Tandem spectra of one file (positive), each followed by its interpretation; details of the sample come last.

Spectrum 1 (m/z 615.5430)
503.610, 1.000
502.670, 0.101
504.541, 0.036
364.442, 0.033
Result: Likely inorganic or metal-containing ion. RT = 19.7 min

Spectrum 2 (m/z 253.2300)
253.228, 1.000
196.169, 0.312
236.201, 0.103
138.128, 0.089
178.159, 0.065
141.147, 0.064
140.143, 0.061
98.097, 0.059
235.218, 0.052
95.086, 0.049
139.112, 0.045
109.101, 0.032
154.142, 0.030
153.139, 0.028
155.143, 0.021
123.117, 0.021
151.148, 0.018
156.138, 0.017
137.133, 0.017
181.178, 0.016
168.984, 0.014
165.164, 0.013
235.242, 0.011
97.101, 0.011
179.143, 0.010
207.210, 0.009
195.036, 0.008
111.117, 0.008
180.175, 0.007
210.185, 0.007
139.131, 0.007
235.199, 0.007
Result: Likely formula C15H28N2O ([M+H]+, ion C15H29N2O+). RT = 19.8 min.
Assigned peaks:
- 253.228: C15H29N2O+ (precursor)
- 236.201: C15H26NO+ (NH3 lost)
- 235.218: C15H27N2+ (H2O lost)
- 196.169: C12H22NO+ (C3H7N lost)
- 178.159: C12H20N+ (C3H9NO lost)
- 165.164: C12H21+ (C3H8N2O lost)
- 156.138: C9H18NO+ (C6H11N lost)
- 155.143: C10H19O+ (C5H10N2 lost)
- 153.139: C9H17N2+
- 151.148: C11H19+
- 140.143: C9H18N+
- 139.112: C9H15O+
- 138.128: C9H16N+
- 137.133: C10H17+
- 123.117: C9H15+
- 109.101: C8H13+
- 98.097: C6H12N+
- 95.086: C7H11+

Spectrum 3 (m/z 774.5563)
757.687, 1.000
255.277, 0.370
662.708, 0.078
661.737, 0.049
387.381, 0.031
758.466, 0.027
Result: Ion formula C38H80NO14+; adduct and structure open. A better scan would help confirm this. Much of the strong signal is not assigned to this ion. RT = 19.6 min

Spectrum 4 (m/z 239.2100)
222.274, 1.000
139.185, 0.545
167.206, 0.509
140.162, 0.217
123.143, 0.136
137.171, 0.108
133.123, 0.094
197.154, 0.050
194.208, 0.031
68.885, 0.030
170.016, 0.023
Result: Ion formula C14H27N2O+; adduct and structure open. A better scan would help confirm this. Much of the strong signal is not assigned to this ion. RT = 19.8 min

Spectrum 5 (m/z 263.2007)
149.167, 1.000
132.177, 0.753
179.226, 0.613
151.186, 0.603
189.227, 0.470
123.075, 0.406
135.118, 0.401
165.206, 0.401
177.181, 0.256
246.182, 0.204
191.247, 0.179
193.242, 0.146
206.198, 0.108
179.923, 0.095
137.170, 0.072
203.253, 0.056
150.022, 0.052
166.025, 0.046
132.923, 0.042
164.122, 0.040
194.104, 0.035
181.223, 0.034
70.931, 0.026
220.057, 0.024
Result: Ion formula C17H27O2+; adduct and structure open. A better scan would help confirm this. Much of the strong signal is not assigned to this ion. RT = 19.8 min

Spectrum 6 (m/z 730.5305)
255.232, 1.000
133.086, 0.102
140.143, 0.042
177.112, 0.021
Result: [M+NH4]+ of C36H72O13; probably CCCCCCCCCCCCCC(=O)OCCOCCOCCOCCOCCOCCOCCOCCOCCOCCOCCO or a near isomer. RT = 19.8 min.
Assigned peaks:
- 255.232: C16H31O2+
- 133.086: C6H13O3+
Possible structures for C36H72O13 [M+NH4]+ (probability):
- CCCCCCCCCCCCCC(=O)OCCOCCOCCOCCOCCOCCOCCOCCOCCOCCOCCO, p=0.76
- not listed, p=0.24

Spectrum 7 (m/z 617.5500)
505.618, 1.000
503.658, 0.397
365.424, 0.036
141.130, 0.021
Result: Likely inorganic or metal-containing ion. A better scan would help confirm this. RT = 19.8 min

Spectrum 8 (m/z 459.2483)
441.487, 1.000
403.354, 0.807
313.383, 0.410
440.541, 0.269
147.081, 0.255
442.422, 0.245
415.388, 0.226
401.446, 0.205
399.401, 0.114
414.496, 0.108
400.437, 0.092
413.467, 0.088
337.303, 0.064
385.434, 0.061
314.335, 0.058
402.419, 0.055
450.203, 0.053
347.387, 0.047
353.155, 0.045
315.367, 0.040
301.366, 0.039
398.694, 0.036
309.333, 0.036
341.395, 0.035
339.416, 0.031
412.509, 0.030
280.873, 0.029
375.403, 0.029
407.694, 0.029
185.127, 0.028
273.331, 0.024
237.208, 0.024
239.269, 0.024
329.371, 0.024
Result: Best ion formula, uncertain: C21H41NaO7P+. A better scan would help confirm this. RT = 19.8 min

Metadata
Species: Homo sapiens
Acquired on: LTQ Orbitrap Velos
Sample: method: lipidomics LC-MS/MS positive mode, HSS T3 column, LTQ Orbitrap Velos; time: 48 h; material: primary human airway epithelial cells; treatment: icMERS-CoV infection
Data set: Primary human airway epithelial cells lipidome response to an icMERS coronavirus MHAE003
